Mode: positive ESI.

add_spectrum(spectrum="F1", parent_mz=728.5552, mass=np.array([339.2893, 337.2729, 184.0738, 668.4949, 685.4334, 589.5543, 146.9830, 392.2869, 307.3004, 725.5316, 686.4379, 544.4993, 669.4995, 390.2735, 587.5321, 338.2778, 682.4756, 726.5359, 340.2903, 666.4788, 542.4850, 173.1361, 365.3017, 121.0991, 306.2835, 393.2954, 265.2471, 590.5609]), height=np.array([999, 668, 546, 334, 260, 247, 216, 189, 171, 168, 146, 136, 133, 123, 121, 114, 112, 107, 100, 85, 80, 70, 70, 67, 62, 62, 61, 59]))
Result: Tentative composition C41H79NO7P+. tR 13.2 min.
Peak assignments: 589.5543 = C39H73O3+ | 339.2893 = C21H39O3+ | 337.2729 = C21H37O3+ | 307.3004 = C21H39O+

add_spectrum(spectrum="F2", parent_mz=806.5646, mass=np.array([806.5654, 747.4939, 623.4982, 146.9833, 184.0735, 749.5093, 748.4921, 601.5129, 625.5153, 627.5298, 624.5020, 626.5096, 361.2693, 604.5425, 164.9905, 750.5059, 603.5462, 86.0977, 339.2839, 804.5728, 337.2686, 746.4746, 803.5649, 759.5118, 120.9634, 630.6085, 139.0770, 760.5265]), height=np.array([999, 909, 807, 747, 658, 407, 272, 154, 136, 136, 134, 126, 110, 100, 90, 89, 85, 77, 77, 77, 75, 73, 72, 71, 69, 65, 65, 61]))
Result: Tentative composition C44H82NNaO8P+. Likely class: Glycerophospholipids. tR 13.1 min.
Peak assignments: 806.5654 = C44H82NNaO8P+ precursor | 760.5265 = C42H76NNaO7P+ (C2H6O lost) | 750.5059 = C40H74NNaO8P+ (C4H8 lost) | 749.5093 = C41H75NaO8P+ (C3H7N lost) | 748.4921 = C40H72NNaO8P+ (C4H10 lost) | 747.4939 = C41H73NaO8P+ (C3H9N lost) | 146.9833 = C2H5NaO4P+ | 86.0977 = C5H12N+

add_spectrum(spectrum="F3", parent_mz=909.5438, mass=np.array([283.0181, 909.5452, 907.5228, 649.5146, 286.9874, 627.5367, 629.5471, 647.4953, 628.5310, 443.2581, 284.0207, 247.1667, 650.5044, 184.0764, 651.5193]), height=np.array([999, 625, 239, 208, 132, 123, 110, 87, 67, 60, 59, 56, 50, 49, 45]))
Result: C47H83NaO13P+; most likely C47H83O13P as [M+Na]+. No structure assigned. Likely class: Glycerophospholipids. A better scan would help confirm this. tR 13.2 min.
Peak assignments: 909.5452 = C47H83NaO13P+ precursor | 247.1667 = C14H24NaO2+

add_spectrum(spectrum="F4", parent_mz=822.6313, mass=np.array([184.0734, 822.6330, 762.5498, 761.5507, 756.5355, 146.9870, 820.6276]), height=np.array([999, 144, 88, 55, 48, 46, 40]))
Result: A weak lead: PC O-40:5, C48H88NO7P, [M+H]+. A better scan would help confirm this. tR 13.2 min.

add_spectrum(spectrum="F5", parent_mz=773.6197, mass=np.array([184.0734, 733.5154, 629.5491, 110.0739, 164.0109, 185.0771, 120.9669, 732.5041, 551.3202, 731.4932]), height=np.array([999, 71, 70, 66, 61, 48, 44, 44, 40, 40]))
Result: Tentative composition C43H86N2O7P+. A better scan would help confirm this. tR 13.1 min.
Peak assignments: 164.0109 = C4H7NO4P+

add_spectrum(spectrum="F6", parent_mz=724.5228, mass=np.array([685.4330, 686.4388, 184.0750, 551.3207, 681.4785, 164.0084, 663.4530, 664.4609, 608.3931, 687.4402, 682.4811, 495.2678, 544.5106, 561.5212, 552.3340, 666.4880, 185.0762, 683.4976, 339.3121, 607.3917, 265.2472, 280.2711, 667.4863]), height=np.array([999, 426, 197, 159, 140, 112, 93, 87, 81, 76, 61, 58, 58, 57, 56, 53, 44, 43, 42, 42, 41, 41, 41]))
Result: Tentative composition C41H75NO7P+. A better scan would help confirm this. Much of the strong signal is not assigned to this ion. tR 13.0 min.

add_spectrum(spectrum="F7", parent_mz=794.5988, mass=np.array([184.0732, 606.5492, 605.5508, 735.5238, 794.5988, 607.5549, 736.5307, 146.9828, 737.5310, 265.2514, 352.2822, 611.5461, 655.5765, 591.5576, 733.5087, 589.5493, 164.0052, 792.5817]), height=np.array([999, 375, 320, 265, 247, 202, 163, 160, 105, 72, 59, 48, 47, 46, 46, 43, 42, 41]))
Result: Tentative composition C44H86NNaO7P+. Likely class: Glycerophospholipids. tR 13.2 min.
Peak assignments: 794.5988 = C44H86NNaO7P+ precursor | 736.5307 = C40H76NNaO7P+ (C4H10 lost) | 655.5765 = C38H81NaO4P+ | 352.2822 = C19H39NNaO3+ | 265.2514 = C16H34NaO+ | 146.9828 = C2H5NaO4P+

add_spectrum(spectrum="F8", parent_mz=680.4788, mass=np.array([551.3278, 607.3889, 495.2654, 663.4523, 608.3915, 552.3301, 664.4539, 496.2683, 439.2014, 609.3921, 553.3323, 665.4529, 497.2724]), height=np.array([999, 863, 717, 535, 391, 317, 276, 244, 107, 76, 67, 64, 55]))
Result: Tentative composition C42H67NO4P+. Likely class: Organic phosphoric acids and derivatives. tR 13.0 min.
Peak assignments: 664.4539 = C41H63NO4P+ (CH4 lost) | 663.4523 = C42H64O4P+ (NH3 lost) | 551.3278 = C34H48O4P+ | 495.2654 = C30H40O4P+

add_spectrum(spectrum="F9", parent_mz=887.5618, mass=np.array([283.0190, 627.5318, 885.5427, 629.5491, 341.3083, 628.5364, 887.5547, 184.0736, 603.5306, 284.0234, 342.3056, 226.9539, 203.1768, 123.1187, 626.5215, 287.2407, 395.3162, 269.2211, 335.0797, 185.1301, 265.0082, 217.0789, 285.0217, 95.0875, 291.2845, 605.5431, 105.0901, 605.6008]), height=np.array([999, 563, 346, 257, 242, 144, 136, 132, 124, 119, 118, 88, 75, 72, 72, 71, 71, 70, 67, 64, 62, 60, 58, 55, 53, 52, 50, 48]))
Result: A weak lead: PI 36:1, C45H85O13P, [M+Na]+. A better scan would help confirm this. tR 13.2 min.
Peak assignments: 887.5547 = C45H85NaO13P+ precursor | 627.5318 = C39H72NaO4+ | 341.3083 = C21H41O3+ | 283.0190 = C6H13NaO9P+ | 265.0082 = C6H11NaO8P+

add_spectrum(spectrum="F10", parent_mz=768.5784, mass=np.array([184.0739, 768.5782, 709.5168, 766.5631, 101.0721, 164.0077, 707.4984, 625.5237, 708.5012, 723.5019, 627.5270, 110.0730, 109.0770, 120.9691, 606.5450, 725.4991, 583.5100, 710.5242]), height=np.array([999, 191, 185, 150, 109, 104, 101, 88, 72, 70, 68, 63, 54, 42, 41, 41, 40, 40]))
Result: Fragments with one fitting formula: 109.0770 C6H9N2+, 101.0721 C4H9N2O+. tR 13.0 min.

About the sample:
Organism or sample type: Homo sapiens
Instrument: maXis
Preparation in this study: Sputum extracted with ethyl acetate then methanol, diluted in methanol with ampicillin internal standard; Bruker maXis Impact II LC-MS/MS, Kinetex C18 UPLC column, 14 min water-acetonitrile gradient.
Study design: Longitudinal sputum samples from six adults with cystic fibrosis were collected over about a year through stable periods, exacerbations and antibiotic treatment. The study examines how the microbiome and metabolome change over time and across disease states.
Sample metadata: extract: ethyl acetate and methanol; method: Bruker maXis Impact II, C18 reversed-phase LC-MS/MS; clinical group: cystic fibrosis; material: sputum
Title: Longitudinal CF Sputum Samples
